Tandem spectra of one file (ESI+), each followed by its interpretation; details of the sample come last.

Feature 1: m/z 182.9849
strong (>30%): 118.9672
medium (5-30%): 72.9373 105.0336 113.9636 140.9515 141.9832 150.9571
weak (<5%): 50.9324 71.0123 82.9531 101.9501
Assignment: Reads as inorganic or metal-containing ion. Observed at 6.4 min.

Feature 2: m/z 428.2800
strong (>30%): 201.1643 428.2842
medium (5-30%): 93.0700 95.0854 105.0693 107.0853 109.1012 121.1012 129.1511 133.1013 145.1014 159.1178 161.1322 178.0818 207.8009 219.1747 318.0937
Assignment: Formula candidates: C26H38NO4+ 0.58. The first would be C26H37NO4 as [M+H]+. If C26H38NO4+: fragments: 219.1747 C15H23O+, 201.1643 C15H21+, 161.1322 C12H17+, 145.1014 C11H13+, 133.1013 C10H13+, 121.1012 C9H13+, 109.1012 C8H13+, 107.0853 C8H11+, 105.0693 C8H9+, 95.0854 C7H11+, 93.0700 C7H9+. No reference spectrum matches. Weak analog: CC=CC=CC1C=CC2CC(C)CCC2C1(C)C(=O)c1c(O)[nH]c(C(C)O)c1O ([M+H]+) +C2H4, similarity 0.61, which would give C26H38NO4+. Observed at 6.4 min.

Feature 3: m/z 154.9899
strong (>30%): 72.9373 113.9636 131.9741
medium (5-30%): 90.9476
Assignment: Reads as inorganic or metal-containing ion. Observed at 6.5 min.

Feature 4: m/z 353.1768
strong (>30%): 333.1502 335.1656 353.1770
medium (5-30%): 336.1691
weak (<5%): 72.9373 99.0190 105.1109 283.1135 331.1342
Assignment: The ion is C20H22FN4O+. A better scan would help confirm this. Observed at 6.5 min.
Assigned peaks: m/z 353.1770 C20H22FN4O+ (precursor); m/z 335.1656 C20H20FN4+ (H2O lost)

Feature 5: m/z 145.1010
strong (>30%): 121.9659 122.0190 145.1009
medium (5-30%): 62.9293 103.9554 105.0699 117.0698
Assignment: Best ion formula, uncertain: C11H13+. May be an in-source fragment. Some main peaks are unassigned, so the spectrum may be mixed. Observed at 6.5 min.

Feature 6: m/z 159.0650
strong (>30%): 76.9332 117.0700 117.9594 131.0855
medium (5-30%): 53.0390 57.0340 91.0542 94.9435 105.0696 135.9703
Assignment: Reads as inorganic or metal-containing ion. A better scan would help confirm this. Observed at 6.5 min.

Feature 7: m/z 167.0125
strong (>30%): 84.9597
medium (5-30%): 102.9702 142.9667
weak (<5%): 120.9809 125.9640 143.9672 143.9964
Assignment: Reads as inorganic or metal-containing ion. Observed at 6.5 min.

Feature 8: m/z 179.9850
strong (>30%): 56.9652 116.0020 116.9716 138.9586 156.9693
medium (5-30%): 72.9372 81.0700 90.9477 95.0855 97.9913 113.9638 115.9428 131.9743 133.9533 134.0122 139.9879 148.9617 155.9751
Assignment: Probably not a sample metabolite as such: iron adduct ion, FeC5H6N3O+. Observed at 6.6 min.

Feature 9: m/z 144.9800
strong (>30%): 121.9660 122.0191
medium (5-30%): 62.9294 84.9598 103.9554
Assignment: Reads as inorganic or metal-containing ion. Observed at 6.6 min.

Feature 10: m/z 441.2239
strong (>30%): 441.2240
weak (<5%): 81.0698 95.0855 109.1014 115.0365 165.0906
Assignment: Best ion formula, uncertain: C24H34NaO6+. Observed at 6.7 min.
Assigned peaks: m/z 441.2240 C24H34NaO6+ (precursor); m/z 165.0906 C10H13O2+; m/z 115.0365 C3H8NaO3+; m/z 109.1014 C8H13+; m/z 95.0855 C7H11+; m/z 81.0698 C6H9+

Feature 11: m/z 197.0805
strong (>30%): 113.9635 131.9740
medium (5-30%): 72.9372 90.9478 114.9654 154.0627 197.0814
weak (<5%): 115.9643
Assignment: Best ion formula, uncertain: C10H13O4+. A better scan would help confirm this. Some main peaks are unassigned, so the spectrum may be mixed. Observed at 6.7 min.

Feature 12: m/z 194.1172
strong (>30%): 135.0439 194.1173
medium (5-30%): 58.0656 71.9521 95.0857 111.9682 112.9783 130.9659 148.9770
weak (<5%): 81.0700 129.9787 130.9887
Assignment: C11H16NO2+; most likely C11H16NO2 as [M]+. No structure assigned. Observed at 6.7 min.
Assigned peaks: m/z 194.1173 C11H16NO2+ (precursor); m/z 135.0439 C8H7O2+ (C3H9N lost); m/z 95.0857 C7H11+ (C4H5NO2 lost); m/z 81.0700 C6H9+; m/z 58.0656 C3H8N+
Possible structures for C11H16NO2 [M]+ (probability): (4-carboxyphenyl)methyl-trimethylazanium, C[N+](C)(C)Cc1ccc(C(=O)O)cc1, p=48%; (3-carboxyphenyl)methyl-trimethylazanium, C[N+](C)(C)Cc1cccc(C(=O)O)c1, p=3%; none of these, p=49%

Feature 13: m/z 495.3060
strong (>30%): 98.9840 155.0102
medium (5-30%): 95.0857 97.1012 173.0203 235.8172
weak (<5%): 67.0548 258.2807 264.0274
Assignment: C24H48O8P+; most likely C24H47O8P as [M+H]+. No structure assigned. Observed at 6.8 min.
Assigned peaks: m/z 173.0203 C3H10O6P+; m/z 155.0102 C3H8O5P+; m/z 98.9840 H4O4P+; m/z 97.1012 C7H13+; m/z 95.0857 C7H11+; m/z 67.0548 C5H7+

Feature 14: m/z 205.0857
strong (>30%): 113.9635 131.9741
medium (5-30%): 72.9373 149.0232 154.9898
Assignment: The ion is C12H13O3+. A better scan would help confirm this. Some main peaks are unassigned, so the spectrum may be mixed. Observed at 6.8 min.

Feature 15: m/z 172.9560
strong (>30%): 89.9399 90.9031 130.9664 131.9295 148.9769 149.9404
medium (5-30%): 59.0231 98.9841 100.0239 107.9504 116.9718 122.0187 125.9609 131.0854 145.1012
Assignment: Reads as inorganic or metal-containing ion. Observed at 6.8 min.

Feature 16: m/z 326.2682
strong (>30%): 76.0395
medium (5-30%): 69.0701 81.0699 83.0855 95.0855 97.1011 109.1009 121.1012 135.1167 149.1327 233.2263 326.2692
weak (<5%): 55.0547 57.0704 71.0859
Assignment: Probably FA 17:1 amide of glycine, C19H35NO3, as [M+H]+. Observed at 6.8 min.
Assigned peaks: m/z 326.2692 C19H36NO3+ (precursor); m/z 233.2263 C17H29+ (C2H7NO3 lost); m/z 149.1327 C11H17+; m/z 135.1167 C10H15+; m/z 121.1012 C9H13+; m/z 109.1009 C8H13+; m/z 97.1011 C7H13+; m/z 95.0855 C7H11+; m/z 83.0855 C6H11+; m/z 81.0699 C6H9+; m/z 76.0395 C2H6NO2+; m/z 71.0859 C5H11+; m/z 69.0701 C5H9+; m/z 57.0704 C4H9+; m/z 55.0547 C4H7+

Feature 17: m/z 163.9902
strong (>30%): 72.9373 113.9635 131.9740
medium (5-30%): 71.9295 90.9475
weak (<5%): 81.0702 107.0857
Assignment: Reads as inorganic or metal-containing ion. Observed at 6.8 min.

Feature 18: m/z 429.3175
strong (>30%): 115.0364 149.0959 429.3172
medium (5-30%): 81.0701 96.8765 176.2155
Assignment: Best ion formula, uncertain: C22H46NaO6+. A better scan would help confirm this. Observed at 6.9 min.
Assigned peaks: m/z 429.3172 C22H46NaO6+ (precursor); m/z 149.0959 C10H13O+; m/z 115.0364 C3H8NaO3+; m/z 81.0701 C6H9+

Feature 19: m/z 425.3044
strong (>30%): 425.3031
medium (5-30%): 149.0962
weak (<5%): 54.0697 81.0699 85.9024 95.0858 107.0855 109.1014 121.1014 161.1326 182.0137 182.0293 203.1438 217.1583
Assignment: C28H41O3+; most likely C28H40O3 as [M+H]+. No structure assigned. Observed at 6.9 min.
Assigned peaks: m/z 425.3031 C28H41O3+ (precursor); m/z 217.1583 C15H21O+; m/z 203.1438 C14H19O+; m/z 161.1326 C12H17+; m/z 149.0962 C10H13O+; m/z 121.1014 C9H13+; m/z 109.1014 C8H13+; m/z 107.0855 C8H11+; m/z 95.0858 C7H11+; m/z 81.0699 C6H9+
Possible structures for C28H40O3 [M+H]+ (probability): CC1=C2CCC3(C)C(C(=O)C=C4C5CC(C)(C(=O)O)CCC5(C)CCC43C)C2(C)CC1, p=6%; CC1(C(=O)O)CCC2(C)CCC3(C)C(=CCC4C5(C)CCC(=O)C=C5CCC43C)C2C1, p=6%; none of these, p=88%

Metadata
Organism or sample type: Mus musculus
MS platform: Q Exactive
Sample metadata: treatment: BBS (control); extract: methanol-water (1:1); latitude and longitude as deposited: 42.06 N, 87.67 W; method: C18 reverse phase, positive mode, Q Exactive; time: post stress; material: stool; strain: C57BL/6N; sleep: sleep deprivation
Project: ONR Primary - Stool
